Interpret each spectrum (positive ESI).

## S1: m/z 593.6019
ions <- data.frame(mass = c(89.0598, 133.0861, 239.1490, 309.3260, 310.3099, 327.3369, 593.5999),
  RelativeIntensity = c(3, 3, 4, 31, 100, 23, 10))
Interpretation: Likely CCCCCCCCCCCCCCCCCC(=O)NCCNC(=O)CCCCCCCCCCCCCCCCC or a close isomer (C38H76N2O2, [M+H]+). Class: Fatty Acyls. Retention 7.0 min.
Possible structures for C38H76N2O2 [M+H]+ (probability): 75% CCCCCCCCCCCCCCCCCC(=O)NCCNC(=O)CCCCCCCCCCCCCCCCC; 25% not listed
Peaks: 309.3260 = C20H41N2+; 310.3099 = C20H40NO+; 327.3369 = C20H43N2O+; 593.5999 = C38H77N2O2+ precursor

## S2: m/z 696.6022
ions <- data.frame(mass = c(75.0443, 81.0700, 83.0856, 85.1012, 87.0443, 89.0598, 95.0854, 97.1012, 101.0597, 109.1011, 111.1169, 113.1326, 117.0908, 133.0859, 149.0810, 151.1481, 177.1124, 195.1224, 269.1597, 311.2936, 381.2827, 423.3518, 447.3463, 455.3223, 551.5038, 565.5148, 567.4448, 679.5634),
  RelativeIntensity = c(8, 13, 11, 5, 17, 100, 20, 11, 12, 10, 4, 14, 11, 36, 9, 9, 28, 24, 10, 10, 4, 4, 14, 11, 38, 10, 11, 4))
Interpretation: Tentative composition C38H82NO9+. Retention 6.9 min.
Peaks: 75.0443 = C3H7O2+; 81.0700 = C6H9+; 83.0856 = C6H11+; 85.1012 = C6H13+; 87.0443 = C4H7O2+; 95.0854 = C7H11+; 97.1012 = C7H13+; 101.0597 = C5H9O2+; 109.1011 = C8H13+; 113.1326 = C8H17+; 117.0908 = C6H13O2+; 149.0810 = C6H13O4+; 151.1481 = C11H19+; 195.1224 = C8H19O5+; 269.1597 = C11H25O7+; 311.2936 = C20H39O2+; 455.3223 = C22H47O9+; 551.5038 = C35H67O4+; 567.4448 = C30H63O9+

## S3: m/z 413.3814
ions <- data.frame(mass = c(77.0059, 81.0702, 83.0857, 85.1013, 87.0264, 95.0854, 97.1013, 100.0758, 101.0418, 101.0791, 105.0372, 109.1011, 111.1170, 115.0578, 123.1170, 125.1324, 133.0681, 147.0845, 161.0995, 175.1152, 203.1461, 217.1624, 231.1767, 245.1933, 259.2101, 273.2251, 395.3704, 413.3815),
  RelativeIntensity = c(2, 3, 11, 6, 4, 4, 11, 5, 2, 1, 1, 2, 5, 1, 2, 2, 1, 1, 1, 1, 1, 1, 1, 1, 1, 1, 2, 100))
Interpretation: Tentative composition C26H53OS+. Retention 7.0 min.
Peaks: 77.0059 = C2H5OS+; 81.0702 = C6H9+; 83.0857 = C6H11+; 85.1013 = C6H13+; 87.0264 = C4H7S+; 95.0854 = C7H11+; 97.1013 = C7H13+; 101.0418 = C5H9S+; 105.0372 = C4H9OS+; 109.1011 = C8H13+; 111.1170 = C8H15+; 115.0578 = C6H11S+; 123.1170 = C9H15+; 125.1324 = C9H17+; 133.0681 = C6H13OS+; 147.0845 = C7H15OS+; 161.0995 = C8H17OS+; 175.1152 = C9H19OS+; 203.1461 = C11H23OS+; 217.1624 = C12H25OS+; 231.1767 = C13H27OS+; 245.1933 = C14H29OS+; 259.2101 = C15H31OS+; 273.2251 = C16H33OS+; 395.3704 = C26H51S+; 413.3815 = C26H53OS+ precursor

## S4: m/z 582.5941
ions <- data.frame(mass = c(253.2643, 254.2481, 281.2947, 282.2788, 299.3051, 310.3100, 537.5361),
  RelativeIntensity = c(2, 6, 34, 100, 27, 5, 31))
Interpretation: Tentatively N-[2-(hexadecanoylamino)ethyl]octadecanamide, CCCCCCCCCCCCCCCCCC(=O)NCCNC(=O)CCCCCCCCCCCCCCC or a related isomer (C36H72N2O2, [M+NH4]+). Retention 7.0 min.
Possible structures for C36H72N2O2 [M+NH4]+ (probability): 64% N-[2-(hexadecanoylamino)ethyl]octadecanamide, CCCCCCCCCCCCCCCCCC(=O)NCCNC(=O)CCCCCCCCCCCCCCC; 36% not listed
Peaks: 254.2481 = C16H32NO+; 281.2947 = C18H37N2+; 282.2788 = C18H36NO+; 299.3051 = C18H39N2O+; 310.3100 = C20H40NO+; 537.5361 = C34H69N2O2+

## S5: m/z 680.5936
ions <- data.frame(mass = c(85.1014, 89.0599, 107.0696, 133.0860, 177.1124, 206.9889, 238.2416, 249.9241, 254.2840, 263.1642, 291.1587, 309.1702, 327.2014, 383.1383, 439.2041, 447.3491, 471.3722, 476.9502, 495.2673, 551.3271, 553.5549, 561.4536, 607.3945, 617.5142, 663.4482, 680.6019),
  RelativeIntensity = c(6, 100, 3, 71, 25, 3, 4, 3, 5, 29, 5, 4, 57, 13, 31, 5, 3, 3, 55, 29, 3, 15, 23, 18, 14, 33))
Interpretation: Fragments with one fitting formula: 89.0599 C4H9O2+, 85.1014 C6H13+. Retention 6.8 min.

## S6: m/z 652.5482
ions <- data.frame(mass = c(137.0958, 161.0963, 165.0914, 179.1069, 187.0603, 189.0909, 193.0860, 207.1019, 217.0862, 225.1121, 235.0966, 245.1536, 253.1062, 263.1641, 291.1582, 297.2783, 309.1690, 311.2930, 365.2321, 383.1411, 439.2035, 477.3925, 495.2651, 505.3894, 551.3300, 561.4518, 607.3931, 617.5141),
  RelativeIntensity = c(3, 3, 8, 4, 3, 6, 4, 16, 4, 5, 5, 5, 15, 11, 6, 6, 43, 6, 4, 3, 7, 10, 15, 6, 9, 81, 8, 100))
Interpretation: Likely formula C39H70O6 ([M+NH4]+, ion C39H74NO6+). This scan alone may not settle the call. Retention 6.9 min.
Peaks: 165.0914 = C10H13O2+; 189.0909 = C12H13O2+; 207.1019 = C12H15O3+; 225.1121 = C12H17O4+; 235.0966 = C13H15O4+; 245.1536 = C16H21O2+; 253.1062 = C13H17O5+; 263.1641 = C16H23O3+; 291.1582 = C17H23O4+; 297.2783 = C19H37O2+; 309.1690 = C17H25O5+; 311.2930 = C20H39O2+; 477.3925 = C30H53O4+; 617.5141 = C39H69O5+

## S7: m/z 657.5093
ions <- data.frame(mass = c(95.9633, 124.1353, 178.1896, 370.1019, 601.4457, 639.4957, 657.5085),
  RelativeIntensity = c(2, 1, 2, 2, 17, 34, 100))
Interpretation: Likely formula C39H70O6 ([M+Na]+, ion C39H70NaO6+). This ion alone may not settle the call. Retention 6.9 min.
Peaks: 601.4457 = C35H62NaO6+; 639.4957 = C39H68NaO5+; 657.5085 = C39H70NaO6+ precursor

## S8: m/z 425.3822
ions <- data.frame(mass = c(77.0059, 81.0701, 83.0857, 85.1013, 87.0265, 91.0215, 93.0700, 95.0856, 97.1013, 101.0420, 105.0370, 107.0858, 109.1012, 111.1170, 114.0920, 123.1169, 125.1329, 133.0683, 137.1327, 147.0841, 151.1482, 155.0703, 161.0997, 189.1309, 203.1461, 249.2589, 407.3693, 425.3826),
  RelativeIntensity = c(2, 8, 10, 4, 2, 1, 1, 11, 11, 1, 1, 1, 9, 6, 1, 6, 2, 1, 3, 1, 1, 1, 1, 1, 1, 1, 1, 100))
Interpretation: Fragments with one fitting formula: 151.1482 C11H19+, 137.1327 C10H17+, 125.1329 C9H17+, 123.1169 C9H15+, 114.0920 C6H12NO+, 111.1170 C8H15+, 109.1012 C8H13+, 107.0858 C8H11+, 97.1013 C7H13+, 95.0856 C7H11+, 93.0700 C7H9+, 85.1013 C6H13+, 83.0857 C6H11+, 81.0701 C6H9+. Formula candidates: C27H53OS+, score 0.35. Retention 6.9 min.

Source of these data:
Source: Amycolatopsis
MS platform: Q-Exactive
Study design: Non-targeted MS/MS profiling of extracts from Amycolatopsis cell cultures, with blank runs included.
Preparation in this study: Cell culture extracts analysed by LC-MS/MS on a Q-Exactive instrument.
This injection: method: Q-Exactive LC-MS/MS; material: cell culture extract
Project: Amycolatopsis Extracts
MassIVE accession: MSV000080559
